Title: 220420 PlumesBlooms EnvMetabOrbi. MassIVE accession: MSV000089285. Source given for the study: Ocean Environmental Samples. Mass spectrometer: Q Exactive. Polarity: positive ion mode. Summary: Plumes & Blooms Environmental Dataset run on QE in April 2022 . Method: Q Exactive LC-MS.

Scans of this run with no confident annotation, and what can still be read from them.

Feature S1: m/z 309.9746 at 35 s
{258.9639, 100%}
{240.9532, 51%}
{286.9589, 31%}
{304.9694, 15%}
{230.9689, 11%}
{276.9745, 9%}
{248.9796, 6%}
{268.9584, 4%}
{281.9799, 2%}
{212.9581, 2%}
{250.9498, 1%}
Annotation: Likely inorganic or metal-containing ion. Confidence 0.80.

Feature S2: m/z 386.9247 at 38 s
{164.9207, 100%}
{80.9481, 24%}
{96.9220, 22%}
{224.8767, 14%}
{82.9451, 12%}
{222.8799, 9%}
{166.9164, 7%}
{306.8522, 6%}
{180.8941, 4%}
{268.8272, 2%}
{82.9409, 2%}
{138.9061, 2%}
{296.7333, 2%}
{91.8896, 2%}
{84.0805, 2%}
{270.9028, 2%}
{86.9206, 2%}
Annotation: Likely inorganic or metal-containing ion. Confidence 0.80.

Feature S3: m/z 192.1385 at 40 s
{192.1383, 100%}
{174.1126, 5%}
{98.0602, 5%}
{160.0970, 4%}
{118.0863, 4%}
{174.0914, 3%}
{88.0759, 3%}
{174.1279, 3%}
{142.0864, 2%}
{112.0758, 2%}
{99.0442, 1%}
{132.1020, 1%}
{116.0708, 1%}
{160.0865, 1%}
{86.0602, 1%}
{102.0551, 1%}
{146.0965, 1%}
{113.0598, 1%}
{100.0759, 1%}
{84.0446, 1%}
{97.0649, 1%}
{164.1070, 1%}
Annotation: Likely formula C12H17NO ([M+H]+, ion C12H18NO+).

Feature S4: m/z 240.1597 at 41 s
{240.1596, 100%} [C13H22NO3+ precursor]
{89.0598, 13%}
{195.1232, 9%}
{182.1541, 8%} [C11H20NO+]
{222.1118, 6%}
{222.1483, 6%} [C13H20NO2+]
{133.0860, 6%}
{90.0631, 6%}
{204.1022, 5%}
{103.0390, 4%} [C4H7O3+]
{134.0892, 3%}
{180.1384, 2%} [C11H18NO+]
{222.0767, 2%}
{176.1072, 2%} [C11H14NO+]
{182.0809, 2%} [C9H12NO3+]
{166.0862, 2%} [C9H12NO2+]
{194.1535, 1%} [C12H20NO+]
{223.1076, 1%}
{194.1167, 1%}
{194.0810, 1%}
{142.0860, 1%} [C7H12NO2+]
{222.1832, 1%}
Annotation: Ion formula probably C13H22NO3+. Confidence 0.75.

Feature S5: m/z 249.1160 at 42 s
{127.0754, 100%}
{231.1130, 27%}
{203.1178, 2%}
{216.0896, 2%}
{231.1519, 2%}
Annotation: By mass alone: 127.0754 C7H11O2+. Ranked ion formulas (unconfirmed): C11H21O4S+ (score 0.18, explains 51%).

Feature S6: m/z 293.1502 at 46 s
{293.1510, 100%} [C15H21N2O4+ precursor]
{275.1391, 11%} [C15H19N2O3+]
{275.1031, 8%}
{164.9205, 5%}
{249.1225, 3%}
{247.1094, 2%}
{247.1461, 2%}
{261.1228, 2%} [C14H17N2O3+]
{231.1497, 2%} [C14H19N2O+]
{230.0822, 2%} [C13H12NO3+]
{135.0917, 2%} [C8H11N2+]
{263.1393, 2%} [C14H19N2O3+]
{136.0755, 2%} [C8H10NO+]
{85.0286, 2%} [C4H5O2+]
{231.1127, 2%} [C13H15N2O2+]
{276.1248, 2%}
{87.0442, 2%} [C4H7O2+]
{108.0811, 2%} [C7H10N+]
{248.0934, 2%}
{249.1606, 1%} [C14H21N2O2+]
{176.1076, 1%} [C11H14NO+]
{110.0602, 1%} [C6H8NO+]
Annotation: The ion is C15H21N2O4+. This scan alone may not settle the call. Confidence 0.96.

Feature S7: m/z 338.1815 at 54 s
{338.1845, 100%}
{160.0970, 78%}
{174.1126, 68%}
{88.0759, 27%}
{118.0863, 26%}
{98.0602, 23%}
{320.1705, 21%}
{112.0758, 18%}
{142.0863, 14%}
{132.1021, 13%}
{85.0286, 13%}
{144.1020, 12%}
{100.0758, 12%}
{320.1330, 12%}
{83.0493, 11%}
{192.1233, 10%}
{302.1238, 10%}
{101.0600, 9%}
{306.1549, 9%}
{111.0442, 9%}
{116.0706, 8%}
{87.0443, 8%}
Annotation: Neutral losses: H2O to 320.1705, CH4O to 306.1549, C6H10O4 to 192.1233. Ranked ion formulas (unconfirmed): C14H28NO8+ (score 0.90, explains 92%). Under C14H28NO8+: assigned ions: 320.1705 C14H26NO7+, 306.1549 C13H24NO7+, 192.1233 C8H18NO4+, 174.1126 C8H16NO3+, 160.0970 C7H14NO3+, 144.1020 C7H14NO2+, 142.0863 C7H12NO2+, 132.1021 C6H14NO2+, 118.0863 C5H12NO2+, 116.0706 C5H10NO2+, 112.0758 C6H10NO+, 111.0442 C6H7O2+, 101.0600 C5H9O2+, 100.0758 C5H10NO+, 98.0602 C5H8NO+, 88.0759 C4H10NO+, 87.0443 C4H7O2+, 85.0286 C4H5O2+, 83.0493 C5H7O+.

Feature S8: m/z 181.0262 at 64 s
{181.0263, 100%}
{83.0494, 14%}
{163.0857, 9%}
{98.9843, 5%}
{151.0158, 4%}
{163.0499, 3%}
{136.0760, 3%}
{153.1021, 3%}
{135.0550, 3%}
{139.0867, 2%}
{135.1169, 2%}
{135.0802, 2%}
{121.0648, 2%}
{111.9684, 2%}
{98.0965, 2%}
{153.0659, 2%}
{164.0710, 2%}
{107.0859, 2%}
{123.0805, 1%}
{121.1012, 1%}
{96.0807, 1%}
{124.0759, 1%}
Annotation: Ion formula probably C5H10O5P+. This spectrum alone may not be enough to confirm it.

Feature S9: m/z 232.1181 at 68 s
{138.0551, 100%} [C7H8NO2+]
{197.0810, 86%} [C10H13O4+]
{151.0755, 82%} [C9H11O2+]
{140.0705, 71%} [C7H10NO2+]
{85.0286, 57%} [C4H5O2+]
{98.0601, 50%} [C5H8NO+]
{214.1069, 48%} [C10H16NO4+]
{215.0922, 41%} [C10H15O5+]
{179.0700, 37%} [C10H11O3+]
{170.0813, 35%} [C8H12NO3+]
{172.0976, 34%} [C8H14NO3+]
{111.0442, 30%} [C6H7O2+]
{84.0446, 29%} [C4H6NO+]
{154.0866, 28%} [C8H12NO2+]
{126.0551, 25%} [C6H8NO2+]
{99.0442, 24%} [C5H7O2+]
{128.0706, 21%} [C6H10NO2+]
{168.0659, 21%} [C8H10NO3+]
{112.0755, 20%} [C6H10NO+]
{169.0858, 20%} [C9H13O3+]
{97.0649, 19%} [C6H9O+]
{152.0705, 19%} [C8H10NO2+]
Annotation: The ion is C10H18NO5+. This scan alone may not settle the call. Confidence 0.98.

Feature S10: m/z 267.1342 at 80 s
{267.1350, 100%} [C13H19N2O4+ precursor]
{249.1236, 22%} [C13H17N2O3+]
{249.0880, 8%}
{250.1083, 5%} [C13H16NO4+]
{231.1138, 4%} [C13H15N2O2+]
{221.0927, 3%} [C11H13N2O3+]
{223.1073, 3%} [C11H15N2O3+]
{221.1293, 3%} [C12H17N2O2+]
{203.1176, 3%} [C12H15N2O+]
{249.0509, 2%}
{235.1073, 2%} [C12H15N2O3+]
{222.0762, 2%} [C11H12NO4+]
{205.0963, 2%}
{222.1124, 2%} [C12H16NO3+]
{207.1143, 2%}
{120.0809, 2%} [C8H10N+]
{205.1333, 2%} [C12H17N2O+]
{204.1023, 2%} [C12H14NO2+]
{124.0757, 1%} [C7H10NO+]
{136.0753, 1%} [C8H10NO+]
{205.0605, 1%} [C10H9N2O3+]
{179.0819, 1%} [C9H11N2O2+]
Annotation: Likely formula C13H18N2O4 ([M+H]+, ion C13H19N2O4+). Confidence 0.73.

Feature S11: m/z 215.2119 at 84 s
{215.2120, 100%} [C12H27N2O+ precursor]
{156.1385, 30%} [C9H18NO+]
{86.0965, 20%} [C5H12N+]
{151.0754, 5%}
{197.0937, 4%}
{100.0757, 3%} [C5H10NO+]
{114.0550, 3%}
{116.0707, 3%}
{109.0649, 2%} [C7H9O+]
{179.0701, 2%}
{95.0490, 2%} [C6H7O+]
{105.0698, 2%} [C8H9+]
{123.0807, 2%}
{95.0856, 1%} [C7H11+]
{155.0821, 1%}
{137.0597, 1%}
{88.0757, 1%} [C4H10NO+]
{99.0442, 1%}
{169.0854, 1%}
{127.0503, 1%}
{123.0440, 1%}
{170.0814, 1%}
Annotation: Likely formula C12H26N2O ([M+H]+, ion C12H27N2O+). Confidence 0.87.

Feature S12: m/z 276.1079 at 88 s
{138.0550, 100%} [C7H8NO2+]
{144.0657, 20%} [C6H10NO3+]
{126.0550, 16%} [C6H8NO2+]
{168.0658, 16%} [C8H10NO3+]
{186.0762, 10%} [C8H12NO4+]
{98.0602, 7%} [C5H8NO+]
{241.1070, 6%}
{99.0441, 6%} [C5H7O2+]
{96.0444, 6%} [C5H6NO+]
{223.0968, 4%}
{84.0446, 4%}
{258.1098, 3%}
{241.0713, 3%}
{258.1514, 3%}
{181.0854, 3%}
{230.1185, 2%}
{109.0286, 2%}
{258.0406, 2%}
{97.0285, 2%}
{205.0863, 2%}
{232.1342, 2%}
{259.0798, 2%}
Annotation: [M+H-H2O]+ of C11H19NO8, probably N-Acetylmuramic Acid, CC(=O)NC1C(O)OC(CO)C(O)C1OC(C)C(=O)O. Confidence 0.75.
Ranked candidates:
  N-Acetylmuramic Acid, CC(=O)NC1C(O)OC(CO)C(O)C1OC(C)C(=O)O as [M+H-H2O]+ 75%
  CC(O)=NC1C2OCC(O2)C(O)C1OC(C)C(=O)O as [M+H]+ 13%
  none of these 12%

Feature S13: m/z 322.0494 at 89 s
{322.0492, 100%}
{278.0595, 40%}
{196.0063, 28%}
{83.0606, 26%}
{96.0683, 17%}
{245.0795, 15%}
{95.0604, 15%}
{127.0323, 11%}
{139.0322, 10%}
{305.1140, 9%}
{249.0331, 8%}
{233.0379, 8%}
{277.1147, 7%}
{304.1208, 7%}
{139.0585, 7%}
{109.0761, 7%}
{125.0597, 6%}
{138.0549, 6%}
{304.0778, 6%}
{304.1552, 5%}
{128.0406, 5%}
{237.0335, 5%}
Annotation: Neutral losses: CO2 to 278.0595. Ranked ion formulas (unconfirmed): C13H12N3O5S+ (score 0.84, explains 80%). Top candidate: [M+H]+ of C13H11N3O5S. Under C13H12N3O5S+: main product ions: 278.0595 C12H12N3O3S+, 249.0331 C11H9N2O3S+, 237.0335 C10H9N2O3S+, 233.0379 C11H9N2O2S+, 196.0063 C8H6NO3S+, 139.0322 C6H7N2S+, 138.0549 C7H8NO2+, 127.0323 C5H7N2S+, 125.0597 C7H9O2+, 95.0604 C5H7N2+, 83.0606 C4H7N2+.

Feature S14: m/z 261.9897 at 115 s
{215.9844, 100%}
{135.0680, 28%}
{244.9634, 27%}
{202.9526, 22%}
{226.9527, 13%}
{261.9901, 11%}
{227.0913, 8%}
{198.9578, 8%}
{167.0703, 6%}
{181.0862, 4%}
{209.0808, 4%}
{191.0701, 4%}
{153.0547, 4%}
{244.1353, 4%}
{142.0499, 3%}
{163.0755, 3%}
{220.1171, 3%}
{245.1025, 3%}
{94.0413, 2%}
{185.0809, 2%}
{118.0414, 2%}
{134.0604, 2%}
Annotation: Likely inorganic or metal-containing ion. Confidence 0.80.

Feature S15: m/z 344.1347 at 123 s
{309.0986, 100%}
{327.1097, 75%}
{89.0599, 63%} [C4H9O2+]
{291.0869, 46%} [C15H15O6+]
{263.0923, 45%} [C14H15O5+]
{133.0861, 40%} [C6H13O3+]
{281.1035, 35%}
{195.1232, 33%}
{291.1229, 32%}
{326.1228, 29%} [C15H20NO7+]
{245.0809, 25%} [C14H13O4+]
{309.1347, 24%}
{308.1140, 23%} [C15H18NO6+]
{217.0859, 23%} [C13H13O3+]
{327.2010, 22%}
{245.1171, 18%}
{327.1458, 18%}
{273.1122, 17%}
{235.0964, 15%} [C13H15O4+]
{173.0958, 15%} [C12H13O+]
{273.0765, 14%} [C15H13O5+]
{177.0912, 14%} [C11H13O2+]
Annotation: The ion is C15H22NO8+. Confidence 1.00.

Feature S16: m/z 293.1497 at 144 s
{293.1497, 100%} [C15H21N2O4+ precursor]
{275.1383, 14%}
{275.1023, 7%}
{247.1445, 4%} [C14H19N2O2+]
{136.0758, 3%} [C8H10NO+]
{263.1396, 3%} [C14H19N2O3+]
{247.1088, 2%} [C13H15N2O3+]
{108.0808, 2%} [C7H10N+]
{154.0863, 2%} [C8H12NO2+]
{135.0915, 2%} [C8H11N2+]
{231.1494, 2%} [C14H19N2O+]
{257.1280, 2%} [C15H17N2O2+]
{276.0875, 1%}
{231.1132, 1%} [C13H15N2O2+]
{261.1225, 1%}
{124.0757, 1%} [C7H10NO+]
{276.1251, 1%}
{248.0918, 1%} [C13H14NO4+]
{257.0956, 1%}
{249.1233, 1%} [C13H17N2O3+]
{229.1351, 1%}
{230.0821, 1%} [C13H12NO3+]
Annotation: The ion is C15H21N2O4+. Confidence 1.00.

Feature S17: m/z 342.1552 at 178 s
{325.1323, 100%}
{307.1194, 86%}
{261.1125, 47%} [C15H17O4+]
{289.1077, 45%} [C16H17O5+]
{324.1087, 41%}
{307.0818, 38%}
{342.1576, 37%} [C16H24NO7+ precursor]
{325.0923, 32%}
{279.1252, 31%}
{243.1019, 29%} [C15H15O3+]
{215.1069, 22%} [C14H15O2+]
{279.0871, 22%} [C14H15O6+]
{278.1032, 21%} [C14H16NO5+]
{324.1445, 20%} [C16H22NO6+]
{306.0983, 19%}
{261.0762, 16%} [C14H13O5+]
{173.0963, 16%} [C12H13O+]
{306.1346, 15%} [C16H20NO5+]
{233.1166, 15%} [C14H17O3+]
{201.0910, 15%} [C13H13O2+]
{189.0910, 15%} [C12H13O2+]
{289.1433, 14%}
Annotation: The ion is C16H24NO7+. Confidence 1.00.

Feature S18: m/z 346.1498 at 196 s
{311.1140, 100%}
{293.1034, 67%}
{265.1082, 63%} [C14H17O5+]
{329.1242, 45%} [C15H21O8+]
{247.0969, 42%} [C14H15O4+]
{283.1186, 39%} [C14H19O6+]
{219.1020, 30%} [C13H15O3+]
{275.0927, 26%} [C15H15O5+]
{205.0862, 24%} [C12H13O3+]
{293.1391, 23%}
{237.1123, 21%} [C13H17O4+]
{311.1494, 20%}
{177.0912, 18%} [C11H13O2+]
{251.0914, 17%} [C13H15O5+]
{311.0771, 16%}
{275.1288, 16%}
{233.0815, 15%} [C13H13O4+]
{201.0912, 15%} [C13H13O2+]
{175.1118, 14%} [C12H15O+]
{283.0827, 14%}
{203.1070, 14%} [C13H15O2+]
{191.1069, 14%} [C12H15O2+]
Annotation: Likely formula C15H20O8 ([M+NH4]+, ion C15H24NO8+). Confidence 0.99.

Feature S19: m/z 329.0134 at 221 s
{88.0395, 100%} [C3H6NO2+]
{223.9709, 82%} [C9H7BrNO+]
{103.0755, 19%} [C5H11O2+]
{292.9922, 17%} [C12H10BrN2O2+]
{103.0391, 13%} [C4H7O3+]
{104.0788, 12%}
{329.0135, 11%} [C12H14BrN2O4+ precursor]
{214.0738, 8%}
{294.1014, 7%}
{117.0547, 6%} [C5H9O3+]
{104.0424, 5%}
{312.1458, 5%}
{312.1119, 4%}
{312.1742, 4%}
{89.0599, 4%} [C4H9O2+]
{148.1050, 4%}
{147.1017, 4%}
{265.1059, 4%}
{250.9819, 4%}
{294.1375, 4%}
{311.0001, 4%}
{293.1020, 4%}
Annotation: Likely formula C12H13BrN2O4 ([M+H]+, ion C12H14BrN2O4+). Likely class: Carboxylic acids and derivatives. Confidence 0.90.

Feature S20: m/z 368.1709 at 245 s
{351.1456, 100%}
{333.1339, 93%} [C18H21O6+]
{368.1699, 53%} [C18H26NO7+ precursor]
{315.1231, 51%} [C18H19O5+]
{287.1280, 48%} [C17H19O4+]
{305.1391, 34%} [C17H21O5+]
{351.1074, 29%}
{333.0965, 27%}
{269.1175, 23%} [C17H17O3+]
{350.1605, 23%} [C18H24NO6+]
{350.1239, 21%}
{333.1706, 21%}
{241.1228, 20%} [C16H17O2+]
{259.1331, 20%} [C16H19O3+]
{305.1024, 18%} [C16H17O6+]
{315.1594, 17%}
{227.1073, 16%} [C15H15O2+]
{273.1124, 15%} [C16H17O4+]
{323.1448, 14%}
{243.1378, 14%} [C16H19O2+]
{245.1170, 14%} [C15H17O3+]
{287.0921, 13%} [C16H15O5+]
Annotation: The ion is C18H26NO7+. Confidence 1.00.

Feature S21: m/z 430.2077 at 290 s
{89.0598, 100%} [C4H9O2+]
{133.0860, 67%} [C6H13O3+]
{395.1328, 19%}
{147.1016, 19%} [C7H15O3+]
{377.1604, 16%} [C20H25O7+]
{103.0754, 16%} [C5H11O2+]
{395.1714, 16%} [C20H27O8+]
{349.1280, 15%} [C18H21O7+]
{377.1221, 13%}
{331.1544, 12%} [C19H23O5+]
{349.1654, 12%} [C19H25O6+]
{359.1491, 11%} [C20H23O6+]
{177.1123, 9%} [C8H17O4+]
{367.1388, 9%} [C18H23O8+]
{87.0442, 9%} [C4H7O2+]
{303.1228, 9%} [C17H19O5+]
{191.1279, 8%} [C9H19O4+]
{331.1175, 8%} [C18H19O6+]
{321.1335, 7%} [C17H21O6+]
{413.2720, 7%}
{413.1343, 6%}
{317.1385, 6%} [C18H21O5+]
Annotation: Likely formula C20H28O9 ([M+NH4]+, ion C20H32NO9+). Confidence 0.90.

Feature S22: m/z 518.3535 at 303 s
{89.0599, 100%} [C4H9O2+]
{133.0861, 61%} [C6H13O3+]
{103.0755, 56%} [C5H11O2+]
{147.1017, 31%} [C7H15O3+]
{117.0547, 31%} [C5H9O3+]
{87.0442, 14%} [C4H7O2+]
{177.1123, 12%} [C8H17O4+]
{103.0391, 9%} [C4H7O3+]
{191.1277, 7%} [C9H19O4+]
{101.0598, 6%} [C5H9O2+]
{131.0704, 5%} [C6H11O3+]
{161.0811, 4%} [C7H13O4+]
{501.3347, 3%}
{117.0910, 3%}
{129.0910, 2%}
{235.1541, 2%}
{443.2852, 2%}
{175.0970, 2%}
{221.1381, 2%}
{253.1642, 2%}
{131.1071, 2%}
{297.1907, 2%}
Annotation: Likely formula C23H48O11 ([M+NH4]+, ion C23H52NO11+). This scan alone may not settle the call. Confidence 0.88.
